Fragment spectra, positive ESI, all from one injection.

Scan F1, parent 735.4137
[113.0617, 23]
[120.0827, 33]
[141.0594, 28]
[155.0732, 30] (C11H9N+•)
[166.0904, 29]
[180.1078, 83]
[181.1103, 37]
[187.1105, 36]
[231.1207, 24]
[235.1127, 24] (C17H15O+)
[249.1339, 32]
[275.1957, 27] (C13H27N2O4+)
[303.1729, 26]
[305.1929, 24]
[344.1560, 23] (C27H20+•)
[367.1742, 28]
[374.1458, 46] (C19H22N2O6+•)
[375.1537, 25] (C19H23N2O6+)
[384.1568, 25]
[392.1584, 100] (C22H22N3O4+)
[393.1592, 44]
[463.2336, 32] (C26H31N4O4+)
[464.2366, 31] (C30H30N3O2+)
[475.2466, 25]
[491.2242, 31] (C33H31O4+)
[576.3322, 26] (C35H46NO6+ (C9H9N3 lost))
[609.2908, 23] (C41H39NO4+•)
[719.3101, 29]
Result: Tentative composition C44H55N4O6+. (p = 0.53). RT 5.2 min.

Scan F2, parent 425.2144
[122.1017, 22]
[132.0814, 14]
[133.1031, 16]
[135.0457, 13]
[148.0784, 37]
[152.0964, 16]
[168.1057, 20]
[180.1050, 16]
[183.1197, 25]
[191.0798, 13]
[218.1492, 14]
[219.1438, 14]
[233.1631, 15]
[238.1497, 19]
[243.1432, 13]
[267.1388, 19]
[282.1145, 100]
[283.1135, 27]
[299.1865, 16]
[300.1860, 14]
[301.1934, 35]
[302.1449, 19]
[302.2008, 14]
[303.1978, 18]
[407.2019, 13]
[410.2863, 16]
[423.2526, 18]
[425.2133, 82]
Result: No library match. Formula: undetermined. Mass differences fit H2O to 407.2019. Low-mass fragments fit 132.0814 C9H10N+. RT 5.8 min.

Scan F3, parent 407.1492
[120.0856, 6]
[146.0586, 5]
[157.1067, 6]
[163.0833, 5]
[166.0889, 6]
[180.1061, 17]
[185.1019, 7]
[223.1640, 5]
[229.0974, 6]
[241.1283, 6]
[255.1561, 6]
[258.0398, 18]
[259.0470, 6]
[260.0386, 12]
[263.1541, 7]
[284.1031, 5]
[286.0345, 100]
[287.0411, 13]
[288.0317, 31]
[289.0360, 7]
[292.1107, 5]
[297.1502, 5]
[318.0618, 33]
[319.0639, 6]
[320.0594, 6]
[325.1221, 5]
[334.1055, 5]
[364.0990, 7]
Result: Likely metal adduct ion. (p = 0.53). RT 5.4 min.

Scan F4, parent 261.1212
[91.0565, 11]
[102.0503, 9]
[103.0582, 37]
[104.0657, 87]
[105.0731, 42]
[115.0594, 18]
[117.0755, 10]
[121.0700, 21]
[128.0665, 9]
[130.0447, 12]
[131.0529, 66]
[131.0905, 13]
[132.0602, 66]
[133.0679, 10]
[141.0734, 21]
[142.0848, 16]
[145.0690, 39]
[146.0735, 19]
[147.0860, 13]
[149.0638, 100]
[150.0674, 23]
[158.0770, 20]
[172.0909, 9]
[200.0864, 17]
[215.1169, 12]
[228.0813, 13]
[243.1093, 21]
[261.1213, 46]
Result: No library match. Formula: undetermined. Mass differences fit H2O to 243.1093. RT 5.3 min.

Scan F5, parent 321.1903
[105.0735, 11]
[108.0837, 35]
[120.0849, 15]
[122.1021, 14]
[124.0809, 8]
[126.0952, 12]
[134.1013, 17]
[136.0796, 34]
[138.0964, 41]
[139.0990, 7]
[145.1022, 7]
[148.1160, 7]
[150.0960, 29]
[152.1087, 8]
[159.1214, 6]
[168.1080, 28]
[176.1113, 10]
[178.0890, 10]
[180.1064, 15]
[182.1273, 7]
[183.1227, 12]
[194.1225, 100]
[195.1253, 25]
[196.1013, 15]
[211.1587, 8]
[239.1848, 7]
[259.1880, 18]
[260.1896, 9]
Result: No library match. Formula: undetermined. Low-mass fragments fit 145.1022 C11H13+. RT 5.1 min.

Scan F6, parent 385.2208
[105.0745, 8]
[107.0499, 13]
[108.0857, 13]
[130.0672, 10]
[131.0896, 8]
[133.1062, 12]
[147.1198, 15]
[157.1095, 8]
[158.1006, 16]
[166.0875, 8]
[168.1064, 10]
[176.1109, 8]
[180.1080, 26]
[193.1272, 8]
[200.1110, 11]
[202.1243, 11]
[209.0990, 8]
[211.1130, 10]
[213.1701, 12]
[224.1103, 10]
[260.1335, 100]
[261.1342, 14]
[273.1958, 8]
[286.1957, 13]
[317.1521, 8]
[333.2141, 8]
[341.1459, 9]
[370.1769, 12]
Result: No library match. Formula: undetermined. Low-mass fragments fit 166.0875 C9H12NO2+, 107.0499 C7H7O+. RT 5.8 min.

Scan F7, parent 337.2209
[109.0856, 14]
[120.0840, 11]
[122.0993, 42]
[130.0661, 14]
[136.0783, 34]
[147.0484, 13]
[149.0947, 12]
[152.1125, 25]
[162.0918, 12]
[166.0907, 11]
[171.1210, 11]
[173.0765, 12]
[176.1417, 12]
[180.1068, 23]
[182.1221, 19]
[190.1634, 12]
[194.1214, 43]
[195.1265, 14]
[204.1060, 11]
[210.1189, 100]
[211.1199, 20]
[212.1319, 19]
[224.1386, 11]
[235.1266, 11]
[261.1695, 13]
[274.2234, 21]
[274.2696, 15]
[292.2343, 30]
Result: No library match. Formula: undetermined. Low-mass fragments fit 130.0661 C9H8N+. RT 5.2 min.

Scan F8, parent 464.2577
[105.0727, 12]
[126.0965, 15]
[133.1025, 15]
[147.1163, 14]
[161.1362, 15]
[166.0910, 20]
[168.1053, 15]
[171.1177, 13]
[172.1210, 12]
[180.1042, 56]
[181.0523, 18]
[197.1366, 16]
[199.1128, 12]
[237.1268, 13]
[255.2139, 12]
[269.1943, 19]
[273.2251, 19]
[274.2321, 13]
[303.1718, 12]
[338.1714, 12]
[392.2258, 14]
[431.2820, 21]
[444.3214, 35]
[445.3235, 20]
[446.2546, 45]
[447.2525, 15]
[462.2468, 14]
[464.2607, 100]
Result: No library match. Formula: undetermined. Low-mass fragments fit 171.1177 C13H15+, 133.1025 C10H13+. RT 5.7 min.

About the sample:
Organism or sample type: Homo sapiens
MS platform: maXis
Study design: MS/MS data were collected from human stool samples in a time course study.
Material: stool
Method: maXis instrument, MS/MS
Project: Human Stool Study from Human Stool
